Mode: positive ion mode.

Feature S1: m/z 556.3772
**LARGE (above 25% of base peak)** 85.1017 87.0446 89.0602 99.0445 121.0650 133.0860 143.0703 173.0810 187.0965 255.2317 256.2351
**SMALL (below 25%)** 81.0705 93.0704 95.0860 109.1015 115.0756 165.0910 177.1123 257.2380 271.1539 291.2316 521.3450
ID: Small ions: 121.0650 C8H9O+, 115.0756 C6H11O2+, 109.1015 C8H13+, 99.0445 C5H7O2+, 95.0860 C7H11+, 93.0704 C7H9+, 89.0602 C4H9O2+, 87.0446 C4H7O2+, 85.1017 C6H13+, 81.0705 C6H9+. Often a marker: 89.0602 (polyethylene glycol unit); isomers are possible. Formula: undetermined. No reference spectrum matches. Elutes at 5.6 min.

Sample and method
Source given for the study: environmental samples
Mass spectrometer: Q Exactive
Study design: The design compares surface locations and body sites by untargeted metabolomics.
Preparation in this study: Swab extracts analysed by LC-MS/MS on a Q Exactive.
Sample metadata: material: car surface swab
Data set: MS Human habitat Group 3
Accession: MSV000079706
